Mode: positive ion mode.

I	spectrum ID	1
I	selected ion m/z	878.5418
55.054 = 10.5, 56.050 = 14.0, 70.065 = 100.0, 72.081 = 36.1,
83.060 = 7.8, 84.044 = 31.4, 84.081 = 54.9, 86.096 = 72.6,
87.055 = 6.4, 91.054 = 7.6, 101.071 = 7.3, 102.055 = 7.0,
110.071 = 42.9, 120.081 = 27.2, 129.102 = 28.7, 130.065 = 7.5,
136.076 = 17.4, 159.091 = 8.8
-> Fragments with one fitting formula: 159.091 C10H11N2+, 130.065 C9H8N+, 110.071 C5H8N3+, 102.055 C4H8NO2+, 101.071 C4H9N2O+, 91.054 C7H7+, 87.055 C3H7N2O+, 86.096 C5H12N+, 84.081 C5H10N+, 84.044 C4H6NO+, 83.060 C4H7N2+, 72.081 C4H10N+, 70.065 C4H8N+, 56.050 C3H6N+, 55.054 C4H7+. Commonly read as 110.071 (histidine immonium), 86.096 (leucine or isoleucine immonium), 84.081 (lysine or pipecolate immonium), though other structures fit. No formula scored well. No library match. It comes off at 300 s.

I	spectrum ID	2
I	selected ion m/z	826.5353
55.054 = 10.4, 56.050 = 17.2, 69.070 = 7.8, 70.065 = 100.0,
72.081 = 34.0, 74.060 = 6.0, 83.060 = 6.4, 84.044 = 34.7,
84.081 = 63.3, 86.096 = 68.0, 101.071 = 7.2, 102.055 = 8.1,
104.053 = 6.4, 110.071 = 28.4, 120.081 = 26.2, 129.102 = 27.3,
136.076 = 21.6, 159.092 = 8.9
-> Fragments with one fitting formula: 159.092 C10H11N2+, 110.071 C5H8N3+, 102.055 C4H8NO2+, 101.071 C4H9N2O+, 86.096 C5H12N+, 84.081 C5H10N+, 84.044 C4H6NO+, 83.060 C4H7N2+, 74.060 C3H8NO+, 72.081 C4H10N+, 70.065 C4H8N+, 69.070 C5H9+, 56.050 C3H6N+, 55.054 C4H7+. Commonly read as 110.071 (histidine immonium), 86.096 (leucine or isoleucine immonium), 84.081 (lysine or pipecolate immonium), though other structures fit. No formula scored well. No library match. It comes off at 300 s.

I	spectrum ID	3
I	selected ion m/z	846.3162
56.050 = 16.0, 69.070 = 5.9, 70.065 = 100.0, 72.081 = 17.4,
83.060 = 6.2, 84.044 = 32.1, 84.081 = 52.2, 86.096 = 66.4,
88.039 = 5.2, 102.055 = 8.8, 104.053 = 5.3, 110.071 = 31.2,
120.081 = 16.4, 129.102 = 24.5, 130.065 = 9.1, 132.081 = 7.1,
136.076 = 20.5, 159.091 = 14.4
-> Fragments with one fitting formula: 159.091 C10H11N2+, 132.081 C9H10N+, 130.065 C9H8N+, 110.071 C5H8N3+, 102.055 C4H8NO2+, 88.039 C3H6NO2+, 86.096 C5H12N+, 84.081 C5H10N+, 84.044 C4H6NO+, 83.060 C4H7N2+, 72.081 C4H10N+, 70.065 C4H8N+, 69.070 C5H9+, 56.050 C3H6N+. Commonly read as 110.071 (histidine immonium), 86.096 (leucine or isoleucine immonium), 84.081 (lysine or pipecolate immonium), though other structures fit. No formula scored well. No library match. It comes off at 301 s.

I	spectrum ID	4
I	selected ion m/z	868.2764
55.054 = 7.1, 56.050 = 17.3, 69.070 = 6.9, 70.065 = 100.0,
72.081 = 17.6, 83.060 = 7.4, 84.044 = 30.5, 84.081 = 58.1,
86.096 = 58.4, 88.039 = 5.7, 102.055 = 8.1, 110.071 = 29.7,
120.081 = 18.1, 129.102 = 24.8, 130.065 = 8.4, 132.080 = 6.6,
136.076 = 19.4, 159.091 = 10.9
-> Fragments with one fitting formula: 159.091 C10H11N2+, 132.080 C9H10N+, 130.065 C9H8N+, 110.071 C5H8N3+, 102.055 C4H8NO2+, 88.039 C3H6NO2+, 86.096 C5H12N+, 84.081 C5H10N+, 84.044 C4H6NO+, 83.060 C4H7N2+, 72.081 C4H10N+, 70.065 C4H8N+, 69.070 C5H9+, 56.050 C3H6N+, 55.054 C4H7+. Commonly read as 110.071 (histidine immonium), 86.096 (leucine or isoleucine immonium), 84.081 (lysine or pipecolate immonium), though other structures fit. No formula scored well. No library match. It comes off at 301 s.

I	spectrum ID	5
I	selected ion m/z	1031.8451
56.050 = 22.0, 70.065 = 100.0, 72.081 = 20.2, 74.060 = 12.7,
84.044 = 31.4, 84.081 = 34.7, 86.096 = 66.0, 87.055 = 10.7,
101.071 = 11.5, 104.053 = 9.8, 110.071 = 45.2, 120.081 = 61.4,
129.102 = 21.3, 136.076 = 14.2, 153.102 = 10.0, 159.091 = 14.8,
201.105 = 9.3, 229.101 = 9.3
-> Fragments with one fitting formula: 159.091 C10H11N2+, 153.102 C8H13N2O+, 110.071 C5H8N3+, 101.071 C4H9N2O+, 87.055 C3H7N2O+, 86.096 C5H12N+, 84.081 C5H10N+, 84.044 C4H6NO+, 74.060 C3H8NO+, 72.081 C4H10N+, 70.065 C4H8N+, 56.050 C3H6N+. Commonly read as 110.071 (histidine immonium), 86.096 (leucine or isoleucine immonium), 84.081 (lysine or pipecolate immonium), though other structures fit. No formula scored well. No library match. It comes off at 301 s.

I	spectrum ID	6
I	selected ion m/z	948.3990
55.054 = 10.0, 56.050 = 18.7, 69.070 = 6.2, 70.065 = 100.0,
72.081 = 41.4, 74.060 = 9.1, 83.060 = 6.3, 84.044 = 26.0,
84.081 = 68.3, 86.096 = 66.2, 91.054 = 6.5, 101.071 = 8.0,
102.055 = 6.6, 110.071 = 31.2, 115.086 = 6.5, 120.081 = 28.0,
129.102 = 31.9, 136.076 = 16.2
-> Fragments with one fitting formula: 115.086 C5H11N2O+, 110.071 C5H8N3+, 102.055 C4H8NO2+, 101.071 C4H9N2O+, 91.054 C7H7+, 86.096 C5H12N+, 84.081 C5H10N+, 84.044 C4H6NO+, 83.060 C4H7N2+, 74.060 C3H8NO+, 72.081 C4H10N+, 70.065 C4H8N+, 69.070 C5H9+, 56.050 C3H6N+, 55.054 C4H7+. Commonly read as 110.071 (histidine immonium), 86.096 (leucine or isoleucine immonium), 84.081 (lysine or pipecolate immonium), though other structures fit. No formula scored well. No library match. It comes off at 302 s.

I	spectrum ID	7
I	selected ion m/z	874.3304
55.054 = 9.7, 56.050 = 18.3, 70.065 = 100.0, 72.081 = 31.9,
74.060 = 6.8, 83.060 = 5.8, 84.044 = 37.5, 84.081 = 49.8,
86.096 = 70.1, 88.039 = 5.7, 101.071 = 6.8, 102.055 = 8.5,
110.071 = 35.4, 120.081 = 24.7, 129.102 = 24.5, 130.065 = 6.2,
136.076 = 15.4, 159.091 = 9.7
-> Fragments with one fitting formula: 159.091 C10H11N2+, 130.065 C9H8N+, 110.071 C5H8N3+, 102.055 C4H8NO2+, 101.071 C4H9N2O+, 88.039 C3H6NO2+, 86.096 C5H12N+, 84.081 C5H10N+, 84.044 C4H6NO+, 83.060 C4H7N2+, 74.060 C3H8NO+, 72.081 C4H10N+, 70.065 C4H8N+, 56.050 C3H6N+, 55.054 C4H7+. Commonly read as 110.071 (histidine immonium), 86.096 (leucine or isoleucine immonium), 84.081 (lysine or pipecolate immonium), though other structures fit. No formula scored well. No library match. It comes off at 302 s.

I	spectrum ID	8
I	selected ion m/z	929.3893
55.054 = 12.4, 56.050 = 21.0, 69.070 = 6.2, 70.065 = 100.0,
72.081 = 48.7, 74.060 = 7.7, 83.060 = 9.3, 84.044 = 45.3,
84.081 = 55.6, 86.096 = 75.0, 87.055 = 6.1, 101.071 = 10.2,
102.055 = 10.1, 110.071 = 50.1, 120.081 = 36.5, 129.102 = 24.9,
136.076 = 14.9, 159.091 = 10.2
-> Fragments with one fitting formula: 159.091 C10H11N2+, 110.071 C5H8N3+, 102.055 C4H8NO2+, 101.071 C4H9N2O+, 87.055 C3H7N2O+, 86.096 C5H12N+, 84.081 C5H10N+, 84.044 C4H6NO+, 83.060 C4H7N2+, 74.060 C3H8NO+, 72.081 C4H10N+, 70.065 C4H8N+, 69.070 C5H9+, 56.050 C3H6N+, 55.054 C4H7+. Commonly read as 110.071 (histidine immonium), 86.096 (leucine or isoleucine immonium), 84.081 (lysine or pipecolate immonium), though other structures fit. No formula scored well. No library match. It comes off at 302 s.

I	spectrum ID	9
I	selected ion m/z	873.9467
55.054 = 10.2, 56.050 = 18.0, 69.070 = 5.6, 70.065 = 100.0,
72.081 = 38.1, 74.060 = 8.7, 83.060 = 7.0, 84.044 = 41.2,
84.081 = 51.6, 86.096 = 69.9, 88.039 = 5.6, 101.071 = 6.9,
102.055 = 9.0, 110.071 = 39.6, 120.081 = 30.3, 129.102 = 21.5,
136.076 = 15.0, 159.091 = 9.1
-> Fragments with one fitting formula: 159.091 C10H11N2+, 110.071 C5H8N3+, 102.055 C4H8NO2+, 101.071 C4H9N2O+, 88.039 C3H6NO2+, 86.096 C5H12N+, 84.081 C5H10N+, 84.044 C4H6NO+, 83.060 C4H7N2+, 74.060 C3H8NO+, 72.081 C4H10N+, 70.065 C4H8N+, 69.070 C5H9+, 56.050 C3H6N+, 55.054 C4H7+. Commonly read as 110.071 (histidine immonium), 86.096 (leucine or isoleucine immonium), 84.081 (lysine or pipecolate immonium), though other structures fit. No formula scored well. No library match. It comes off at 302 s.

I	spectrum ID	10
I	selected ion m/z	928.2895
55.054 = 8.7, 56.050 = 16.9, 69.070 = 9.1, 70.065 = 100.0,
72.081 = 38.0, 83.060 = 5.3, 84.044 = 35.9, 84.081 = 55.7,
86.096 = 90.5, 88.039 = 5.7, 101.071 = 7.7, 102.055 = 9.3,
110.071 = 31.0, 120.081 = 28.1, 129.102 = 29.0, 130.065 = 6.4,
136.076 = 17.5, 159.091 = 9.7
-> Fragments with one fitting formula: 159.091 C10H11N2+, 130.065 C9H8N+, 110.071 C5H8N3+, 102.055 C4H8NO2+, 101.071 C4H9N2O+, 88.039 C3H6NO2+, 86.096 C5H12N+, 84.081 C5H10N+, 84.044 C4H6NO+, 83.060 C4H7N2+, 72.081 C4H10N+, 70.065 C4H8N+, 69.070 C5H9+, 56.050 C3H6N+, 55.054 C4H7+. Commonly read as 110.071 (histidine immonium), 86.096 (leucine or isoleucine immonium), 84.081 (lysine or pipecolate immonium), though other structures fit. No formula scored well. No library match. It comes off at 302 s.

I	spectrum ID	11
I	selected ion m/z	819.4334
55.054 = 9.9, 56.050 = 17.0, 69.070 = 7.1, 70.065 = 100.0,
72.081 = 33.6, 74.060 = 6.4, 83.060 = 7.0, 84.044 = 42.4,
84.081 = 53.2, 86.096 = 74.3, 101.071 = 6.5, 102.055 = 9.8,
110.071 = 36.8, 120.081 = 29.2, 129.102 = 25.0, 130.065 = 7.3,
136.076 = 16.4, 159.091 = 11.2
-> Fragments with one fitting formula: 159.091 C10H11N2+, 130.065 C9H8N+, 110.071 C5H8N3+, 102.055 C4H8NO2+, 101.071 C4H9N2O+, 86.096 C5H12N+, 84.081 C5H10N+, 84.044 C4H6NO+, 83.060 C4H7N2+, 74.060 C3H8NO+, 72.081 C4H10N+, 70.065 C4H8N+, 69.070 C5H9+, 56.050 C3H6N+, 55.054 C4H7+. Commonly read as 110.071 (histidine immonium), 86.096 (leucine or isoleucine immonium), 84.081 (lysine or pipecolate immonium), though other structures fit. No formula scored well. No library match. It comes off at 302 s.

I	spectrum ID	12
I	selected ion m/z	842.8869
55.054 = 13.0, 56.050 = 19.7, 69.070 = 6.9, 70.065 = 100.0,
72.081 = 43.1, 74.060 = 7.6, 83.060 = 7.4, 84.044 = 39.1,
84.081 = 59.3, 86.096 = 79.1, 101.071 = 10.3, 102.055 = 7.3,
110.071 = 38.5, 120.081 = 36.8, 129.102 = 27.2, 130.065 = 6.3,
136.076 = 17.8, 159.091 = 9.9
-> Fragments with one fitting formula: 159.091 C10H11N2+, 130.065 C9H8N+, 110.071 C5H8N3+, 102.055 C4H8NO2+, 101.071 C4H9N2O+, 86.096 C5H12N+, 84.081 C5H10N+, 84.044 C4H6NO+, 83.060 C4H7N2+, 74.060 C3H8NO+, 72.081 C4H10N+, 70.065 C4H8N+, 69.070 C5H9+, 56.050 C3H6N+, 55.054 C4H7+. Commonly read as 110.071 (histidine immonium), 86.096 (leucine or isoleucine immonium), 84.081 (lysine or pipecolate immonium), though other structures fit. No formula scored well. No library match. It comes off at 303 s.

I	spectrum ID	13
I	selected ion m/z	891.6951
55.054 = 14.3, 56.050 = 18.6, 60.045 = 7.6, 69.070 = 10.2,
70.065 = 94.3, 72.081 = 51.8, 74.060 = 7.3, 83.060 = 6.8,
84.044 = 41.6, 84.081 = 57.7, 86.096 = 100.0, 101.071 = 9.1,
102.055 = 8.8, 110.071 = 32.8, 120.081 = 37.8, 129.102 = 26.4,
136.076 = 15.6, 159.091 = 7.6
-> Fragments with one fitting formula: 159.091 C10H11N2+, 110.071 C5H8N3+, 102.055 C4H8NO2+, 101.071 C4H9N2O+, 86.096 C5H12N+, 84.081 C5H10N+, 84.044 C4H6NO+, 83.060 C4H7N2+, 74.060 C3H8NO+, 72.081 C4H10N+, 70.065 C4H8N+, 69.070 C5H9+, 60.045 C2H6NO+, 56.050 C3H6N+, 55.054 C4H7+. Commonly read as 110.071 (histidine immonium), 86.096 (leucine or isoleucine immonium), 84.081 (lysine or pipecolate immonium), though other structures fit. No formula scored well. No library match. It comes off at 303 s.

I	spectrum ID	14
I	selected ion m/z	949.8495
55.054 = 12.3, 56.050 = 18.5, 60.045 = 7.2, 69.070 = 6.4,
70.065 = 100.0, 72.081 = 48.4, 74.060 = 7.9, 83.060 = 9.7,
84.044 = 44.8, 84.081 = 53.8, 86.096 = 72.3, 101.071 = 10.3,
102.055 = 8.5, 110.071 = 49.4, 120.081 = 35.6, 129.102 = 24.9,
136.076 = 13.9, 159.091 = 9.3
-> Fragments with one fitting formula: 159.091 C10H11N2+, 110.071 C5H8N3+, 102.055 C4H8NO2+, 101.071 C4H9N2O+, 86.096 C5H12N+, 84.081 C5H10N+, 84.044 C4H6NO+, 83.060 C4H7N2+, 74.060 C3H8NO+, 72.081 C4H10N+, 70.065 C4H8N+, 69.070 C5H9+, 60.045 C2H6NO+, 56.050 C3H6N+, 55.054 C4H7+. Commonly read as 110.071 (histidine immonium), 86.096 (leucine or isoleucine immonium), 84.081 (lysine or pipecolate immonium), though other structures fit. No formula scored well. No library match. It comes off at 303 s.

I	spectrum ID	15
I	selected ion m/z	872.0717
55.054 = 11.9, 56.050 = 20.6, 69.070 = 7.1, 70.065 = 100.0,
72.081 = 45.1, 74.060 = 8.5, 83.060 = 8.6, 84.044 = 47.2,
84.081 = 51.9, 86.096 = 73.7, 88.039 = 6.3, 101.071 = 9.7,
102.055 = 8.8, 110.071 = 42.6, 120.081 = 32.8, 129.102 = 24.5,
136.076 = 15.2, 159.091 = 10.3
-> Fragments with one fitting formula: 159.091 C10H11N2+, 110.071 C5H8N3+, 102.055 C4H8NO2+, 101.071 C4H9N2O+, 88.039 C3H6NO2+, 86.096 C5H12N+, 84.081 C5H10N+, 84.044 C4H6NO+, 83.060 C4H7N2+, 74.060 C3H8NO+, 72.081 C4H10N+, 70.065 C4H8N+, 69.070 C5H9+, 56.050 C3H6N+, 55.054 C4H7+. Commonly read as 110.071 (histidine immonium), 86.096 (leucine or isoleucine immonium), 84.081 (lysine or pipecolate immonium), though other structures fit. No formula scored well. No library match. It comes off at 303 s.

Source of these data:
Organism: Mus musculus
Instrument: Q Exactive
Run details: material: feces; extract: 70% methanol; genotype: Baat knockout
Data set: BAAT knockout mouse metabolome
